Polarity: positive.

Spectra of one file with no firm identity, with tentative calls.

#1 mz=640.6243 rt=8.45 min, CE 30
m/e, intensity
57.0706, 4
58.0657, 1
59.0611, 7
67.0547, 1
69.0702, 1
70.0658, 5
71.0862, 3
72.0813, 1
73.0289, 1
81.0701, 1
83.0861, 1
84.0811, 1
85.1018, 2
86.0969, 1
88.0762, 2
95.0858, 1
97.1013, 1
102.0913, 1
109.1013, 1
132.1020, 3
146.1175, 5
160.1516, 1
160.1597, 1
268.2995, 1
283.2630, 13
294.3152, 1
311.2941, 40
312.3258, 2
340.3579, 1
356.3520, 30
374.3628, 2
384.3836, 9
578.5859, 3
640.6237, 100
Best ion formula, uncertain: C40H82NO4+.

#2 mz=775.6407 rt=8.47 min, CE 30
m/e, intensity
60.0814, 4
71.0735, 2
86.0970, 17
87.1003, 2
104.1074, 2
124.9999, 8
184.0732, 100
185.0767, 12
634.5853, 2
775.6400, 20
Lipid PC O-36:1 (C44H88NO7P, [M+H]+); chains and positions are not fixed. The selected precursor is its M+1 isotope peak. Confidence 0.92.

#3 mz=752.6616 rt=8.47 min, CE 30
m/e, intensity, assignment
55.0550, 2, 
57.0342, 3, 
57.0706, 83, C4H9+
59.0499, 62, C3H7O+
69.0705, 5, C5H9+
71.0862, 100, C5H11+
83.0861, 8, C6H11+
85.1018, 66, C6H13+
97.1016, 9, C7H13+
99.1173, 12, C7H15+
101.0966, 7, C6H13O+
111.1171, 7, C8H15+
113.1328, 6, C8H17+
115.0755, 3, 
117.0913, 29, C6H13O2+
125.1329, 2, 
127.1483, 4, C9H19+
141.1638, 3, 
155.1795, 6, C11H23+
159.1382, 3, 
169.1951, 7, C12H25+
175.1330, 7, C9H19O3+
183.2111, 3, 
233.1751, 6, C12H25O4+
251.1858, 3, 
253.2891, 16, C18H37+
269.2849, 2, 
291.2164, 4, 
309.2260, 3, 
311.3310, 36, C21H43O+
367.2698, 3, 
369.3727, 46, 
427.4127, 8, 
529.6068, 2, 
735.6334, 12, 
752.6624, 24, precursor
C42H90NO9+; most likely C42H86O9 as [M+NH4]+. No structure assigned. Likely class: Organooxygen compounds. Confidence 0.81.
Structure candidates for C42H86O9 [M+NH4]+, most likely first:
  CCCCCCCCCCCCCCCCCCOCC(C)OCC(C)OCC(C)OCC(C)OCC(C)OCC(C)OCC(C)OCC(C)O (in silico), p=0.10
  none of these, p=0.90

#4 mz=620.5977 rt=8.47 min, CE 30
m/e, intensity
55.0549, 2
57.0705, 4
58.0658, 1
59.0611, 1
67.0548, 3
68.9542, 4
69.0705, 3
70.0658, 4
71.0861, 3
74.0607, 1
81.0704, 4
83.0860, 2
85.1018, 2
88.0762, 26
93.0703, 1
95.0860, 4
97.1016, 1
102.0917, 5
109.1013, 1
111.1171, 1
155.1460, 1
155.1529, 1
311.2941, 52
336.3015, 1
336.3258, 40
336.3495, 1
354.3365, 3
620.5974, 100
Best ion formula, uncertain: C40H78NO3+.

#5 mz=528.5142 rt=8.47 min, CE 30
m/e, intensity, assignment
55.0549, 2, C4H7+
57.0706, 5, C4H9+
67.0549, 2, C5H7+
69.0705, 3, C5H9+
71.0862, 3, C5H11+
79.0548, 1, 
81.0705, 3, C6H9+
83.0862, 3, C6H11+
85.1018, 2, C6H13+
88.0763, 2, C4H10NO+
91.0548, 3, C7H7+
93.0704, 1, 
95.0860, 3, C7H11+
97.1016, 1, C7H13+
105.0703, 5, C8H9+
107.0856, 1, 
109.1014, 2, C8H13+
119.0856, 1, C9H11+
121.1015, 1, 
132.1253, 1, 
133.1013, 1, C10H13+
135.1171, 1, 
142.1591, 2, C9H20N+
147.1169, 1, C11H15+
156.1749, 1, 
161.1326, 6, C12H17+
175.1482, 2, C13H19+
256.2634, 5, 
262.2530, 1, C18H32N+
264.2683, 2, 
266.2849, 1, C18H36N+
268.2998, 1, C18H38N+
290.2841, 24, 
444.4201, 1, 
458.4360, 1, C31H56NO+ (loss of C5H10)
528.5139, 100, precursor
Best ion formula, uncertain: C36H66NO+. Confidence 0.56.

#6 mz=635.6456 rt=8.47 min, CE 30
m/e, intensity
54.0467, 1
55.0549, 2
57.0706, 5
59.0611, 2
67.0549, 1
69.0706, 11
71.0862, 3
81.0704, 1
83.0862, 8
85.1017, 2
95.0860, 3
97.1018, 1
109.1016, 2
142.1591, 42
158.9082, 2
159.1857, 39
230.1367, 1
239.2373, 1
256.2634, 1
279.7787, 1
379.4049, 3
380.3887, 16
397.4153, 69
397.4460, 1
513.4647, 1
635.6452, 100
Low-mass fragments fit 159.1857 C9H23N2+, 142.1591 C9H20N+, 83.0862 C6H11+, 69.0706 C5H9+.

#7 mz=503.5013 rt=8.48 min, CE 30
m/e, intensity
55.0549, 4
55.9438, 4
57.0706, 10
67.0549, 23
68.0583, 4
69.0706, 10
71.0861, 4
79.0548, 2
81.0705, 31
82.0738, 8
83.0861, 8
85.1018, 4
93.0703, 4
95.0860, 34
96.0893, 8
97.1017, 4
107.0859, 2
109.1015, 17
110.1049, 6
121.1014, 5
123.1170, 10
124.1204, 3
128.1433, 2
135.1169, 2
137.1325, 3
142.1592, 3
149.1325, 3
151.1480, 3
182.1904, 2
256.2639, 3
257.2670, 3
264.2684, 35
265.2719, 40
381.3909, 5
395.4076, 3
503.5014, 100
Low-mass fragments fit 149.1325 C11H17+, 142.1592 C9H20N+, 137.1325 C10H17+, 135.1169 C10H15+, 128.1433 C8H18N+, 123.1170 C9H15+, 121.1014 C9H13+, 109.1015 C8H13+, 107.0859 C8H11+, 97.1017 C7H13+, 95.0860 C7H11+, 93.0703 C7H9+, 85.1018 C6H13+, 83.0861 C6H11+, 81.0705 C6H9+, 79.0548 C6H7+, 71.0861 C5H11+, 69.0706 C5H9+, 67.0549 C5H7+, 57.0706 C4H9+, 55.0549 C4H7+.

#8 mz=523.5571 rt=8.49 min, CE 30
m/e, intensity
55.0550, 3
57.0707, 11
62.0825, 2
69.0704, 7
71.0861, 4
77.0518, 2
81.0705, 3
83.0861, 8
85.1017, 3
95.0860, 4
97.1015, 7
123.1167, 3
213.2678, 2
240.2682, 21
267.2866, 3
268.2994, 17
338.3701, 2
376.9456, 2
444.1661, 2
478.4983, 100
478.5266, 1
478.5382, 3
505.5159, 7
Low-mass fragments fit 97.1015 C7H13+, 83.0861 C6H11+, 69.0704 C5H9+.

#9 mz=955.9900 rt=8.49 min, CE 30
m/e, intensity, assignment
69.0706, 6, C5H9+
71.0862, 4, 
81.0705, 2, 
83.0862, 5, C6H11+
85.1018, 3, 
95.0860, 3, 
97.1017, 5, C7H13+
109.1015, 2, 
111.1173, 2, 
123.1171, 1, 
211.2060, 2, 
228.2323, 3, 
240.2686, 14, C16H34N+
256.2635, 2, 
268.3000, 21, C18H38N+
478.4985, 100, C32H64NO+
C64H127N2O2+; most likely C32H63NO as [2M+H]+. No structure assigned. Another ion of the same compound would help confirm this. Confidence 0.72.

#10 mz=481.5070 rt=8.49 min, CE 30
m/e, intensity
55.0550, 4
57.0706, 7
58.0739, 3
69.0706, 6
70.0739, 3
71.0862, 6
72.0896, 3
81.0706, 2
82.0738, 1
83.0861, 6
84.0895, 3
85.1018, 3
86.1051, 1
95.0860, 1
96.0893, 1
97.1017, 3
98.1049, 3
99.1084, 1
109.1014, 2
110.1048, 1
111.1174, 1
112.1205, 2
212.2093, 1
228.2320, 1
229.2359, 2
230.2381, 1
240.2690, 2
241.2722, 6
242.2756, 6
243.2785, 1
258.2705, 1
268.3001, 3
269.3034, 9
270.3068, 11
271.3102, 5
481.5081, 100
Low-mass fragments fit 111.1174 C8H15+, 109.1014 C8H13+, 97.1017 C7H13+, 95.0860 C7H11+, 85.1018 C6H13+, 83.0861 C6H11+, 81.0706 C6H9+, 71.0862 C5H11+, 69.0706 C5H9+.

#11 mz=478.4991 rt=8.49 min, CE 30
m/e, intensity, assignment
55.0550, 5, C4H7+
57.0706, 10, C4H9+
67.0549, 1, 
69.0706, 10, C5H9+
71.0862, 8, C5H11+
81.0705, 2, C6H9+
83.0861, 9, C6H11+
85.1018, 5, C6H13+
88.0763, 1, C4H10NO+
95.0860, 4, C7H11+
97.1017, 7, C7H13+
102.0918, 1, 
109.1016, 3, C8H13+
111.1173, 2, C8H15+
123.1173, 1, 
142.1595, 1, 
156.1748, 1, 
170.1902, 1, 
184.2066, 1, 
211.2057, 2, C14H27O+
228.2319, 3, 
239.2370, 1, 
240.2686, 27, C16H34N+
256.2638, 4, C16H34NO+
268.2999, 22, C18H38N+
324.3242, 1, 
380.3905, 1, 
478.4983, 100, precursor
[M+H]+ of C32H63NO; a weak lead is N-[(Z)-hexadec-9-enyl]hexadecanamide, CCCCCCC=CCCCCCCCCNC(=O)CCCCCCCCCCCCCCC or something close to it. Confidence 0.51.
Structure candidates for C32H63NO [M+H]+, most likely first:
  N-[(Z)-octadec-9-enyl]tetradecanamide, CCCCCCCCC=CCCCCCCCCNC(=O)CCCCCCCCCCCCC, p=0.27
  N-[(Z)-hexadec-9-enyl]hexadecanamide, CCCCCCC=CCCCCCCCCNC(=O)CCCCCCCCCCCCCCC, p=0.14
  none of these, p=0.59

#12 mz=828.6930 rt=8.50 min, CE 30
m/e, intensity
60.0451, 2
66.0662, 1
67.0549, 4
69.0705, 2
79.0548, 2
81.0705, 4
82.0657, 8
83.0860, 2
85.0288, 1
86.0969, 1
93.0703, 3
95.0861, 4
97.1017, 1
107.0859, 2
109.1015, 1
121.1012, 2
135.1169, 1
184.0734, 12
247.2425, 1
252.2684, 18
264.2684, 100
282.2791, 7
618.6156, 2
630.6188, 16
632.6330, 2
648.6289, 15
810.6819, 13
The ion is C48H94NO9+.

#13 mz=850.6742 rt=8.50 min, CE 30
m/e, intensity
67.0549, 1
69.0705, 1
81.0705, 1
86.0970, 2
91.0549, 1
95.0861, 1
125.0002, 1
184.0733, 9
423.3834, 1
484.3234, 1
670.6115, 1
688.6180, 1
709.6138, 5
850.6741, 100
Low-mass fragments fit 95.0861 C7H11+, 91.0549 C7H7+, 86.0970 C5H12N+, 81.0705 C6H9+, 69.0705 C5H9+, 67.0549 C5H7+.

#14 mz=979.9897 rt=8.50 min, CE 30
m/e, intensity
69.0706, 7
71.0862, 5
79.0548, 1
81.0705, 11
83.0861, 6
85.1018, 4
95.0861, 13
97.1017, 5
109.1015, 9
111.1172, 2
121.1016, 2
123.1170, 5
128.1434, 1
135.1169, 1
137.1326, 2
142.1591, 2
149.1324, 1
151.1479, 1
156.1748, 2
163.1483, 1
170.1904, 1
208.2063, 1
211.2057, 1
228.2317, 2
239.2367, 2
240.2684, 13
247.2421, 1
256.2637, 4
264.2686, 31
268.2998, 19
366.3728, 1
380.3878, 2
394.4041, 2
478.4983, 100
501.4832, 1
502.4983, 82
Low-mass fragments fit 109.1015 C8H13+, 95.0861 C7H11+, 83.0861 C6H11+, 81.0705 C6H9+, 69.0706 C5H9+.

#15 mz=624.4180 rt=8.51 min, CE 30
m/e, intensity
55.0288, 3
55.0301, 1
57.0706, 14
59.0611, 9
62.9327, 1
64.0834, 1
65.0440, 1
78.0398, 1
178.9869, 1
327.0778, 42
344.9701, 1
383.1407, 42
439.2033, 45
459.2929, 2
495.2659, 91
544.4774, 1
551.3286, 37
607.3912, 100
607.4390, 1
Best ion formula, uncertain: C38H59NO4P+.
